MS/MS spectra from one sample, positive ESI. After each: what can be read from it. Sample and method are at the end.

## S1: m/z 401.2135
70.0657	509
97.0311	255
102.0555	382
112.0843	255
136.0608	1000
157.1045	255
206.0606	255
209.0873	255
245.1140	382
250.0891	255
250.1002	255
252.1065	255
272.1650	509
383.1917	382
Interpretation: By mass alone: 102.0555 C4H8NO2+, 70.0657 C4H8N+. No confident formula. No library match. tR 464 s.

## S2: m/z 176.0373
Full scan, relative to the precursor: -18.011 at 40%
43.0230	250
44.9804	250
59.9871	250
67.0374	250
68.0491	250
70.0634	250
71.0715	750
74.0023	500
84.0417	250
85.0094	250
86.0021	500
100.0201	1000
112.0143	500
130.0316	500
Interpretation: Tentative composition C6H10NO3S+. This spectrum alone may not be enough to confirm it. tR 465 s.
Peak formulas, by exact mass: m/z 130.0316 C5H8NOS+ (loss of CH2O2) | m/z 100.0201 C4H6NS+ (loss of C2H4O3) | m/z 85.0094 C4H5S+ (loss of C2H5NO3) | m/z 68.0491 C4H6N+ | m/z 44.9804 CHS+
Chance of each structure for C6H9NO3S [M+H]+: 2-acetyl-1,3-thiazolidine-4-carboxylic acid, CC(=O)C1NC(C(=O)O)CS1, p=22% | none of these, p=78%

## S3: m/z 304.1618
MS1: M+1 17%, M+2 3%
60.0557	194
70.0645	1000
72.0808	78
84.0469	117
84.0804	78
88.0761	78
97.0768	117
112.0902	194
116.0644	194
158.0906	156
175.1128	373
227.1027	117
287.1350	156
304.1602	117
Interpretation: Losses from the precursor: NH3 to 287.1350. By mass alone: 97.0768 C5H9N2+, 88.0761 C4H10NO+, 84.0804 C5H10N+, 72.0808 C4H10N+, 70.0645 C4H8N+. No confident formula. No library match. tR 465 s.

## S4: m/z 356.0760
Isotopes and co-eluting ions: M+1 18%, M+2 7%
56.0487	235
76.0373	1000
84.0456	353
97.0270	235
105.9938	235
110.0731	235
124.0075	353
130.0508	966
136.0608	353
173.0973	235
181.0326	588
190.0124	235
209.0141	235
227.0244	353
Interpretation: Tentative composition C10H18N3O9S+. tR 465 s.
Peak formulas, by exact mass: m/z 136.0608 C4H10NO4+ | m/z 130.0508 C5H8NO3+ | m/z 124.0075 C2H6NO3S+ | m/z 84.0456 C4H6NO+ | m/z 56.0487 C3H6N+
Chance of each structure for C10H17N3O9S [M+H]+: Glutathionesulfonic acid, NC(CCC(=O)NC(CS(=O)(=O)O)C(=O)NCC(=O)O)C(=O)O, p=43% | none of these, p=57%

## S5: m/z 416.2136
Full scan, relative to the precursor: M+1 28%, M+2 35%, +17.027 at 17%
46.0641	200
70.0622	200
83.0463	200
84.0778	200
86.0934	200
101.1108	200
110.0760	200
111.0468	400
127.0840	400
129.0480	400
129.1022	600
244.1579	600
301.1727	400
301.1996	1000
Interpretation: Tentative composition C17H30N5O7+. This spectrum alone may not be enough to confirm it. tR 465 s.
Peak formulas, by exact mass: m/z 129.1022 C6H13N2O+ | m/z 46.0641 C2H8N+

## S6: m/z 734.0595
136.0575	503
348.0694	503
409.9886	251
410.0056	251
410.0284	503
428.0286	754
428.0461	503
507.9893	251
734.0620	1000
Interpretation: Likely formula C19H26N7O18P3 ([M+H]+, ion C19H27N7O18P3+). The spectrum may be mixed. tR 465 s.
Chance of each structure for C19H26N7O18P3 [M+H]+: Nc1ncnc2c1ncn2C1OC(COP(=O)(O)OP(=O)(O)OP(=O)(O)OCC2OC(n3ccc(=O)[nH]c3=O)C(O)C2O)C(O)C1O, p=17% | Nc1ncnc2c1ncn2C1OC(CO)C(OP(=O)(O)OP(=O)(O)OP(=O)(O)OCC2OC(n3ccc(=O)[nH]c3=O)C(O)C2O)C1O, p=6% | none of these, p=77%

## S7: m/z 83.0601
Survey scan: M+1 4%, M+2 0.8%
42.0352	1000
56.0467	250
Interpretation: The ion is C4H7N2+. tR 466 s.
Peak formulas, by exact mass: m/z 42.0352 C2H4N+ (loss of C2H3N)

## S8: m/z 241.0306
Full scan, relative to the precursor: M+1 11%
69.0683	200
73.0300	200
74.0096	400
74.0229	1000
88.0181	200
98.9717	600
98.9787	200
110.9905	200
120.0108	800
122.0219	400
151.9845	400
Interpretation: [M+H]+ of C6H12N2O4S2, probably Cystine, NC(CSSCC(N)C(=O)O)C(=O)O. Class: Carboxylic acids and derivatives. tR 466 s.
Peak formulas, by exact mass: m/z 151.9845 C3H6NO2S2+ (loss of C3H7NO2) | m/z 120.0108 C3H6NO2S+ | m/z 110.9905 C5H3OS+ | m/z 74.0229 C2H4NO2+ | m/z 69.0683 C5H9+
Chance of each structure for C6H12N2O4S2 [M+H]+: Cystine, NC(CSSCC(N)C(=O)O)C(=O)O, p=79% | none of these, p=21%

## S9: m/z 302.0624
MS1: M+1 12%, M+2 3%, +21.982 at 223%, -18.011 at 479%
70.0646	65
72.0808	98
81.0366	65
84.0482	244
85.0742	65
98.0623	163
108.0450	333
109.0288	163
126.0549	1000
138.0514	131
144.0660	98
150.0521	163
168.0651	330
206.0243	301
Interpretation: [M+H]+ of C8H16NO9P, probably N-Acetyl-D-Glucosamine 6-Phosphate, CC(=O)NC1C(O)OC(COP(=O)(O)O)C(O)C1O. Class: Organooxygen compounds. tR 466 s.
Peak formulas, by exact mass: m/z 144.0660 C6H10NO3+ | m/z 126.0549 C6H8NO2+ | m/z 109.0288 C6H5O2+ | m/z 108.0450 C6H6NO+ | m/z 72.0808 C4H10N+ | m/z 70.0646 C4H8N+
Chance of each structure for C8H16NO9P [M+H]+: N-Acetyl-D-Glucosamine 6-Phosphate, CC(=O)NC1C(O)OC(COP(=O)(O)O)C(O)C1O, p=71% | CC(=O)NC(C=O)C(O)C(O)C(O)COP(=O)(O)O, p=3% | none of these, p=26%

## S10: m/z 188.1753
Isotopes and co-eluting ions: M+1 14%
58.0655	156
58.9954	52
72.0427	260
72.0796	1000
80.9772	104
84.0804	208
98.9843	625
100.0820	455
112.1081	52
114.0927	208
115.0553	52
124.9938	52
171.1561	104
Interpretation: [M+H]+ of C9H21N3O; a weak lead is N8-Acetylspermidine, CC(=O)NCCCCNCCCN or something close to it. Class: Carboximidic acids and derivatives. A better scan would help confirm this. tR 467 s.
Peak formulas, by exact mass: m/z 114.0927 C6H12NO+ (loss of C3H10N2) | m/z 84.0804 C5H10N+ | m/z 72.0796 C4H10N+ | m/z 58.0655 C3H8N+
Chance of each structure for C9H21N3O [M+H]+: N1-Acetylspermidine, CC(=O)NCCCNCCCCN, p=30% | N8-Acetylspermidine, CC(=O)NCCCCNCCCN, p=6% | none of these, p=64%

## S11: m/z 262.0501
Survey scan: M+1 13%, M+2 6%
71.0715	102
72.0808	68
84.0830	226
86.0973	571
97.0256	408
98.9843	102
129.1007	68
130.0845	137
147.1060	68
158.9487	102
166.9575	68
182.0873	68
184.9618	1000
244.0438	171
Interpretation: By mass alone: 86.0973 C5H12N+, 72.0808 C4H10N+. No confident formula. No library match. tR 467 s.

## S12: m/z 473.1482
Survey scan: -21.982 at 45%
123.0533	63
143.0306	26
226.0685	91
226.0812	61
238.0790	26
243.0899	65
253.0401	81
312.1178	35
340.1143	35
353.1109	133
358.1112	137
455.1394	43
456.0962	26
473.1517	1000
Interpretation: Losses from the precursor: H2O to 455.1394. No confident formula. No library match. tR 468 s.

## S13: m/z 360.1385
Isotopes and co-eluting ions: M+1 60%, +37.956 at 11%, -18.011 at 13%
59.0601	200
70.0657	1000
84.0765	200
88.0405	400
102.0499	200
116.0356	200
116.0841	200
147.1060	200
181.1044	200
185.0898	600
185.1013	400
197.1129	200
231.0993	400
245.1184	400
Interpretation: By mass alone: 88.0405 C3H6NO2+, 70.0657 C4H8N+, 59.0601 C2H7N2+. No confident formula. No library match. tR 468 s.

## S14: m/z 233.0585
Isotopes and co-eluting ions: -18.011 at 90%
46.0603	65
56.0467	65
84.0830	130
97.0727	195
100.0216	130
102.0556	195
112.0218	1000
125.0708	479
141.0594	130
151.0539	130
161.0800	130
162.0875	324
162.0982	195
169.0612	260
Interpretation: By mass alone: 102.0556 C4H8NO2+. No confident formula. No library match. tR 469 s.

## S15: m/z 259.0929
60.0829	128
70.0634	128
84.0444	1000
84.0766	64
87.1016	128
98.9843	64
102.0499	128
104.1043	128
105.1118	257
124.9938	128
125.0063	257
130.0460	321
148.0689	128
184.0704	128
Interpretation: [M+H-H2O]+ of C10H16N2O7; a weak lead is .gamma.-Glutamyl-L-glutamic Acid, NC(CCC(=O)NC(CCC(=O)O)C(=O)O)C(=O)O or something close to it. Another ion of the same compound would help confirm this. tR 469 s.
Peak formulas, by exact mass: m/z 125.0063 C2H5O6+ | m/z 84.0444 C4H6NO+

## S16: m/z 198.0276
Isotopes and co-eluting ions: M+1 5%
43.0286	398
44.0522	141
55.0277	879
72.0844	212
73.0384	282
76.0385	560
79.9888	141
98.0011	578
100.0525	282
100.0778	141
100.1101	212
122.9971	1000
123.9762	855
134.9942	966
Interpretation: Losses from the precursor: C2H5NO2 to 122.9971. By mass alone: 76.0385 C2H6NO2+, 73.0384 C2H5N2O+, 55.0277 C2H3N2+. No confident formula. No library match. tR 470 s.

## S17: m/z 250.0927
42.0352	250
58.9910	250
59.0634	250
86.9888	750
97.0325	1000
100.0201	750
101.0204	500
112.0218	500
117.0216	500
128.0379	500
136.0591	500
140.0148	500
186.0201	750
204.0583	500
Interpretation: Tentative composition C10H12N5O3+. A better scan would help confirm this. Much of the strong signal is not assigned to this ion. tR 470 s.

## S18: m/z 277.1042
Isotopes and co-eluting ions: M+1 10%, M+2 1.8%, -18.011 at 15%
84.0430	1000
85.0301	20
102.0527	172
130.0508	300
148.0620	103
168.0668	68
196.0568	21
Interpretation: [M+H]+ of C10H16N2O7, probably .gamma.-Glutamyl-L-glutamic Acid, NC(CCC(=O)NC(CCC(=O)O)C(=O)O)C(=O)O. Class: Carboxylic acids and derivatives. tR 470 s.
Peak formulas, by exact mass: m/z 168.0668 C8H10NO3+ | m/z 130.0508 C5H8NO3+ | m/z 84.0430 C4H6NO+
Chance of each structure for C10H16N2O7 [M+H]+: .gamma.-Glutamyl-L-glutamic Acid, NC(CCC(=O)NC(CCC(=O)O)C(=O)O)C(=O)O, p=83% | Glu-glu, NC(CCC(=O)O)C(=O)NC(CCC(=O)O)C(=O)O, p=5% | none of these, p=12%

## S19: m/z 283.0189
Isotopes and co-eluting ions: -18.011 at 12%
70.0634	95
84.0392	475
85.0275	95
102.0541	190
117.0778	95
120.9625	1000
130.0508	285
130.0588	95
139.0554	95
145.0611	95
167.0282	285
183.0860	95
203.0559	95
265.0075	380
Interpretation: Likely formula C6H13O9P ([M+Na]+, ion C6H13NaO9P+). Much of the strong signal is not assigned to this ion. tR 470 s.

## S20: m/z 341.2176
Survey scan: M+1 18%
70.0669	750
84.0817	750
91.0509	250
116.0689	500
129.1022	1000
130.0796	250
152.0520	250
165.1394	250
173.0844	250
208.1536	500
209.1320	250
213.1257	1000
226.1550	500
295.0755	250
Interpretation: [M+H]+ of C16H28N4O4; a weak lead is Lys-Pro-Pro, NCCCCC(N)C(=O)N1CCCC1C(=O)N1CCCC1C(=O)O or something close to it. tR 470 s.
Peak formulas, by exact mass: m/z 226.1550 C11H20N3O2+ | m/z 208.1536 C9H22NO4+ | m/z 165.1394 C10H17N2+ | m/z 129.1022 C6H13N2O+ | m/z 91.0509 C2H7N2O2+ | m/z 84.0817 C5H10N+
Chance of each structure for C16H28N4O4 [M+H]+: Lys-Pro-Pro, NCCCCC(N)C(=O)N1CCCC1C(=O)N1CCCC1C(=O)O, p=59% | Pro-Lys-Pro, NCCCCC(NC(=O)C1CCCN1)C(=O)N1CCCC1C(=O)O, p=6% | none of these, p=35%

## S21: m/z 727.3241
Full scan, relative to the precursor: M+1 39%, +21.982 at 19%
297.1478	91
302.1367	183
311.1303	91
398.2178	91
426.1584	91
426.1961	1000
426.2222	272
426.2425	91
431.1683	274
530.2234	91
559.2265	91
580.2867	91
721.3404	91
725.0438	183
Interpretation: No confident formula. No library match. tR 470 s.

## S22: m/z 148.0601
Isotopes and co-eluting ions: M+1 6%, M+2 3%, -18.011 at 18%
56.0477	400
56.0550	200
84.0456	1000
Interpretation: [M+H]+ of C5H9NO4; a weak lead is glutamic acid, NC(CCC(=O)O)C(=O)O or something close to it. tR 471 s.
Peak formulas, by exact mass: m/z 84.0456 C4H6NO+ (loss of CH2O2 + H2O)
Chance of each structure for C5H9NO4 [M+H]+: glutamic acid, NC(CCC(=O)O)C(=O)O, p=41% | 4-Hydroxyglutamate semialdehyde, NC(CC(O)C=O)C(=O)O, p=5% | none of these, p=54%

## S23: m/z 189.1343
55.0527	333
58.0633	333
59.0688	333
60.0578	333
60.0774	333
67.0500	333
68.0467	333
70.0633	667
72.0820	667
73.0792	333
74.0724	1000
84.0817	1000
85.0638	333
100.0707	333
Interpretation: Tentative composition C7H17N4O2+. The spectrum may be mixed. tR 471 s.
Peak formulas, by exact mass: m/z 85.0638 C5H9O+ | m/z 84.0817 C5H10N+ | m/z 72.0820 C4H10N+ | m/z 55.0527 C4H7+

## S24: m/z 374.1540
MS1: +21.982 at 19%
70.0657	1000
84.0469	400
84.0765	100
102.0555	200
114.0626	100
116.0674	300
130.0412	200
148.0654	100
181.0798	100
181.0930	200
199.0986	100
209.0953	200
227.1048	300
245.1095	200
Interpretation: Losses from the precursor: C5H7NO3 to 245.1095. By mass alone: 102.0555 C4H8NO2+, 70.0657 C4H8N+. No confident formula. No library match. tR 471 s.

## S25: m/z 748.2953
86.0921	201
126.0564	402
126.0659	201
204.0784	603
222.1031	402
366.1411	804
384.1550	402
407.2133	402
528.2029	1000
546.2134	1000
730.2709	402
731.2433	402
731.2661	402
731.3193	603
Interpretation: Tentative composition C28H50N3O20+. A better scan would help confirm this. The spectrum may be mixed. tR 471 s.
Peak formulas, by exact mass: m/z 731.2661 C28H47N2O20+ (loss of NH3) | m/z 546.2134 C19H36N3O15+ | m/z 528.2029 C19H34N3O14+ | m/z 384.1550 C20H22N3O5+ | m/z 222.1031 C14H12N3+ | m/z 126.0659 C5H8N3O+ | m/z 126.0564 C6H8NO2+

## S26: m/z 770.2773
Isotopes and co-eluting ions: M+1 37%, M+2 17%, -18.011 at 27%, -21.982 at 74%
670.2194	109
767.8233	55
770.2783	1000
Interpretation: Tentative composition C28H49N3NaO20+. Another ion of the same compound would help confirm this. tR 471 s.

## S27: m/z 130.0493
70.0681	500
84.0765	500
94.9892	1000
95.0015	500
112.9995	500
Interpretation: Tentative composition C5H8NO3+. Much of the strong signal is not assigned to this ion. tR 471 s.

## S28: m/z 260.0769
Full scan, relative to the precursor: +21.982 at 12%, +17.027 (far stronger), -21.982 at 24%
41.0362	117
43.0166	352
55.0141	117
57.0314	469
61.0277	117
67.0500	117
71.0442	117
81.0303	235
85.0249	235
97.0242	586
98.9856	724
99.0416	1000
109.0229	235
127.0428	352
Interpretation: The ion is C10H14NO7+. Another ion of the same compound would help confirm this. Much of the strong signal is not assigned to this ion. tR 471 s.

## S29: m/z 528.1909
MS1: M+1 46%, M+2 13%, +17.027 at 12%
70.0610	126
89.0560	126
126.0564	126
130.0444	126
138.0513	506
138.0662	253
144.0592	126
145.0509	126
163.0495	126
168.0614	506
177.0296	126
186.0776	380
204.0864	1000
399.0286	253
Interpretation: Likely formula C20H33NO15 ([M+H]+, ion C20H34NO15+). Class: Organooxygen compounds. tR 472 s.
Peak formulas, by exact mass: m/z 204.0864 C8H14NO5+ | m/z 186.0776 C8H12NO4+ | m/z 145.0509 C6H9O4+ | m/z 126.0564 C6H8NO2+

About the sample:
Sample origin: Homo sapiens
Instrument: ABI Sciex 6600 TripleTOF
Strain: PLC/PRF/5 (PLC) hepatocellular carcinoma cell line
Genotype: circLARP2 knockout
Material: Cultured cells
Sample: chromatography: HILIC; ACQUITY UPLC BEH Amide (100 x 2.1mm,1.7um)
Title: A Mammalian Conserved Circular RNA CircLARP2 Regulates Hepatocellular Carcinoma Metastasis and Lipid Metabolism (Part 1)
